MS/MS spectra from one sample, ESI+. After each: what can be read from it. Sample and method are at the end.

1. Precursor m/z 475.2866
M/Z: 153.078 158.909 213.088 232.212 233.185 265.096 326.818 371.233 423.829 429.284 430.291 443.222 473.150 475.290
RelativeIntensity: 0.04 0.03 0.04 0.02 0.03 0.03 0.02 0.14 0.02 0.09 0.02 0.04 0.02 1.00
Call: Ion formula probably C28H43O4S+. This scan alone may not settle the call. Elutes at 4.6 min.

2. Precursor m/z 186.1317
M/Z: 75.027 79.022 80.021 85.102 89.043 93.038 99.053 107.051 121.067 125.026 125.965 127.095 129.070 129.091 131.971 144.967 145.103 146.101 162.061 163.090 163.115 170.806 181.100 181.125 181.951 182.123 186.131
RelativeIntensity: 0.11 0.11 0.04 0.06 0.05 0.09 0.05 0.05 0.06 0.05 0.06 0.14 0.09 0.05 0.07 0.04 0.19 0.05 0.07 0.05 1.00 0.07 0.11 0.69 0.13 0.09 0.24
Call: Small ions: 85.102 C6H13+. Elutes at 3.7 min.

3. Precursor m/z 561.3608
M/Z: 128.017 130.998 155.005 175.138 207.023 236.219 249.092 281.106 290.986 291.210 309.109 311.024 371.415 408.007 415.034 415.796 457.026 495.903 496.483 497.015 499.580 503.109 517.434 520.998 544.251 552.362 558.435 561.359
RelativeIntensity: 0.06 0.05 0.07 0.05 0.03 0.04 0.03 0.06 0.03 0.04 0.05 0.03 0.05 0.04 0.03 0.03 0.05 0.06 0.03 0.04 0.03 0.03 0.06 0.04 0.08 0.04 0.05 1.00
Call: Ion formula probably C27H54NaO10+. This ion alone may not settle the call. Elutes at 4.8 min.

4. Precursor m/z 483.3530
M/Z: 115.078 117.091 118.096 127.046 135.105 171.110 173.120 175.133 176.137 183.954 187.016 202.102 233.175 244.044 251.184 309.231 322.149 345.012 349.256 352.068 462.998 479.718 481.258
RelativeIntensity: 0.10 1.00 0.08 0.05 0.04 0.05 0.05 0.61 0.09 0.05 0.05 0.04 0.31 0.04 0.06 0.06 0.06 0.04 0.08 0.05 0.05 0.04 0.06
ion: - [C6H13O2+] - - - - - [C9H19O3+] - - - - [C12H25O4+] - [C12H27O5+] - - - [C18H37O6+] - - - -
Call: Likely PPG (8), CC(O)COC(C)COC(C)COC(C)COC(C)COC(C)COC(C)COC(C)CO (C24H50O9, [M+H]+). Class: Organooxygen compounds. Elutes at 4.4 min.
Structure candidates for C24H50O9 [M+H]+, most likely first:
PPG (8), CC(O)COC(C)COC(C)COC(C)COC(C)COC(C)COC(C)COC(C)CO, p=0.83
CC(O)COC(C)COC(C)COC(C)COCC(C)OCC(C)OCC(C)OCC(C)O, p=0.04
none of these, p=0.13

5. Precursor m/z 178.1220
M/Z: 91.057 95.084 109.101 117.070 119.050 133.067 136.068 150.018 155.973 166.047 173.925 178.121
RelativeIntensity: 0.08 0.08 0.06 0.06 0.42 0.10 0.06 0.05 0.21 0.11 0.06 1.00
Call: The ion is C11H16NO+. This scan alone may not settle the call. Elutes at 2.9 min.

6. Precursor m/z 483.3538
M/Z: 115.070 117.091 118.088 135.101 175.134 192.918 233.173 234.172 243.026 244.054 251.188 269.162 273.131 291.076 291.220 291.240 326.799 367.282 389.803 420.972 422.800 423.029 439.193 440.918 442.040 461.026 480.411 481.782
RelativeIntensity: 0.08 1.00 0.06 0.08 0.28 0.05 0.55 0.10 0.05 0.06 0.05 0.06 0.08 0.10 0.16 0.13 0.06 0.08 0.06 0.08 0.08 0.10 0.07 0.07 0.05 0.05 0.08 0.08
ion: - [C6H13O2+] - [C6H15O3+] [C9H19O3+] - [C12H25O4+] - - - - - - - - - - [C22H39O4+] - - - - - - - - - -
Call: Likely PPG (8), CC(O)COC(C)COC(C)COC(C)COC(C)COC(C)COC(C)COC(C)CO (C24H50O9, [M+H]+). Class: Organooxygen compounds. Elutes at 4.3 min.
Structure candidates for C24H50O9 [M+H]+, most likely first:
PPG (8), CC(O)COC(C)COC(C)COC(C)COC(C)COC(C)COC(C)COC(C)CO, p=0.83
CC(O)COC(C)COC(C)COC(C)COCC(C)OCC(C)OCC(C)OCC(C)O, p=0.03
none of these, p=0.14

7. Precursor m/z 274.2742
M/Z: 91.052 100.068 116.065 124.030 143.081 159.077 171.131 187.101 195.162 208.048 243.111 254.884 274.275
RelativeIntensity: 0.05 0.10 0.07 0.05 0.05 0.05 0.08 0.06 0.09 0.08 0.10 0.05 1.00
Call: Ion formula probably C16H36NO2+. This scan alone may not settle the call. Elutes at 4.7 min.

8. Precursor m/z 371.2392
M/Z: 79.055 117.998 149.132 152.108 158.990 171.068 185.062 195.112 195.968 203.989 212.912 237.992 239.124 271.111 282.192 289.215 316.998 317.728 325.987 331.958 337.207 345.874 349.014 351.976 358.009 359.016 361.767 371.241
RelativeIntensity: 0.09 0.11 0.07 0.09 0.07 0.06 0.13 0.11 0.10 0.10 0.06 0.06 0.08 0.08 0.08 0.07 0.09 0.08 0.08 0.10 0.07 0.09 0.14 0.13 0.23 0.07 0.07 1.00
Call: Small ions: 149.132 C11H17+, 79.055 C6H7+. Elutes at 4.2 min.

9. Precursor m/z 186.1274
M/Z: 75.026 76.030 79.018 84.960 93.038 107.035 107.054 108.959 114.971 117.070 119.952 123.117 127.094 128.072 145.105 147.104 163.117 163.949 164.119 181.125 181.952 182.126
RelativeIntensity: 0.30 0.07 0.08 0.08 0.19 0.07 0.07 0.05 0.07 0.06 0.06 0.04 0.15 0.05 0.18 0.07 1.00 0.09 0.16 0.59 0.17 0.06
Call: Small ions: 117.070 C9H9+. Elutes at 3.8 min.

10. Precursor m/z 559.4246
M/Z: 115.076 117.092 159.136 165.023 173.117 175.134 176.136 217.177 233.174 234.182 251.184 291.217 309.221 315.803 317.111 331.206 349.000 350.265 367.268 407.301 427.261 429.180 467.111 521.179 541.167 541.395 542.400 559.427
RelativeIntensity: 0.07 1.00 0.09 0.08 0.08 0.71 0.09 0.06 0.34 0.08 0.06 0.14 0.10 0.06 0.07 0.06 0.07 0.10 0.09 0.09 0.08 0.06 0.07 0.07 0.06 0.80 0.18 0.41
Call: Small ions: 117.092 C6H13O2+, 115.076 C6H11O2+. Elutes at 4.7 min.

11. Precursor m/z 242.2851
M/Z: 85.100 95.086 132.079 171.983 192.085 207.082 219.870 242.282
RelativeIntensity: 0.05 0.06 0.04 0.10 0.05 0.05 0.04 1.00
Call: Ion formula probably C16H36N+. Elutes at 4.7 min.

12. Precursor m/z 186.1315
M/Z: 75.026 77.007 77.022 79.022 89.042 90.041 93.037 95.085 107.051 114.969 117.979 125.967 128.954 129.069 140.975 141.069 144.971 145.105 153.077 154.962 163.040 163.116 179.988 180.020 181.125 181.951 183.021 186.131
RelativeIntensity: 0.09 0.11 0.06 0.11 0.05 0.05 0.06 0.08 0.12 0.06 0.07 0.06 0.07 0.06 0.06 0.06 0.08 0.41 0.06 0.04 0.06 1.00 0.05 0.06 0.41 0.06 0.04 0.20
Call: Small ions: 95.085 C7H11+. Elutes at 3.6 min.

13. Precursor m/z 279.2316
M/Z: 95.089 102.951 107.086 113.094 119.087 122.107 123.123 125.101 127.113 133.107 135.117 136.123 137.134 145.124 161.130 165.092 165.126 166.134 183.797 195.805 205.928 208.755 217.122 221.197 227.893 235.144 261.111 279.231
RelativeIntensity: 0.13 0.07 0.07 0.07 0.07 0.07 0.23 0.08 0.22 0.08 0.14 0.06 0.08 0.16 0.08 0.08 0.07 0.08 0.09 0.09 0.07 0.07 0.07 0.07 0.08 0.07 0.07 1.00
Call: The ion is C18H31O2+. This scan alone may not settle the call. Elutes at 4.8 min.

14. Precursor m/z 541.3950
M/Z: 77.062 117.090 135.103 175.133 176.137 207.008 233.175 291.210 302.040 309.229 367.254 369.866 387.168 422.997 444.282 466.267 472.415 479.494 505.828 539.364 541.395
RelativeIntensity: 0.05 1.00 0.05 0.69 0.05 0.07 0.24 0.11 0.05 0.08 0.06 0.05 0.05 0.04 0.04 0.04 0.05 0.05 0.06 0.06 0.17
ion: - [C6H13O2+] - [C9H19O3+] - - [C12H25O4+] [C22H27+] - - - - - - - - - - - - [C27H57O10+ (precursor)]
Call: Likely PPG (9), CC(O)COC(C)COC(C)COC(C)COC(C)COC(C)COC(C)COC(C)COC(C)CO (C27H56O10, [M+H]+). This scan alone may not settle the call. Elutes at 4.7 min.
Structure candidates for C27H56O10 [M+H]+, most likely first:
PPG (9), CC(O)COC(C)COC(C)COC(C)COC(C)COC(C)COC(C)COC(C)COC(C)CO, p=0.78
none of these, p=0.22

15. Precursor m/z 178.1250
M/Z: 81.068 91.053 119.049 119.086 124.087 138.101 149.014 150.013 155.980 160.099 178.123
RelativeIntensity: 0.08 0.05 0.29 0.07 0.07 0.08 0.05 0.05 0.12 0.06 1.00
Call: Small ions: 119.086 C9H11+. Elutes at 4.1 min.

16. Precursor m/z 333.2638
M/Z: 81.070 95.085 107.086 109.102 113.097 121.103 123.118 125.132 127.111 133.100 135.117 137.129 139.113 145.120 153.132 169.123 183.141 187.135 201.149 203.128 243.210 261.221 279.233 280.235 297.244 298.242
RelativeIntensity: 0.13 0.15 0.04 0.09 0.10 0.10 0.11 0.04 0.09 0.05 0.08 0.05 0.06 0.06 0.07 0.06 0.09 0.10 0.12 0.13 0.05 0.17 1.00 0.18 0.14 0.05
ion: [C6H9+] [C7H11+] [C8H11+] - - - - [C9H17+] [C8H15O+] [C10H13+] [C10H15+] - - - - - - - - [C10H19O4+] [C18H27+] [C18H29O+] [C18H31O2+] - - -
Call: Ion C18H37O5+, likely [M+H]+ of C18H36O5; structure open. This scan alone may not settle the call. Elutes at 4.7 min.

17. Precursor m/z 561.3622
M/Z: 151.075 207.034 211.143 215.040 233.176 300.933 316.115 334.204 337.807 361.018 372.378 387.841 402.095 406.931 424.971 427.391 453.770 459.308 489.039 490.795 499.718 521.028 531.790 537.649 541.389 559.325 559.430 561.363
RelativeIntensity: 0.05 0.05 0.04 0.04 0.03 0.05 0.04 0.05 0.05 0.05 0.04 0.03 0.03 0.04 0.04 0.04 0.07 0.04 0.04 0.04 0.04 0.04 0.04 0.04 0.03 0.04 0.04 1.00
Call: Ion formula probably C27H54NaO10+. This ion alone may not settle the call. Elutes at 4.8 min.

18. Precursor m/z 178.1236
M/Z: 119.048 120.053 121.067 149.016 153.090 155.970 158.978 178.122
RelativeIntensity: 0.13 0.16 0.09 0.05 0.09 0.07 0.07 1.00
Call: Ion formula probably C11H16NO+. This scan alone may not settle the call. Elutes at 3.5 min.

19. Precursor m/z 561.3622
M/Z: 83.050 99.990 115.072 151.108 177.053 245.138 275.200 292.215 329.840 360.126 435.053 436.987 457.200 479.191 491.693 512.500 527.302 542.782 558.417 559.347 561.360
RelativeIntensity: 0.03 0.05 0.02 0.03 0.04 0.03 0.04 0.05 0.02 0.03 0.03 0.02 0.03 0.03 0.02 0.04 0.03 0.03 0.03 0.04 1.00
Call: Ion formula probably C27H54NaO10+. This ion alone may not settle the call. Elutes at 4.8 min.

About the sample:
MS platform: maXis
Study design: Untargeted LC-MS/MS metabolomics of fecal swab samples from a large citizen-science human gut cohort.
Run type: blank
Study: AmericanGut3K dataset
Keywords: Fecal
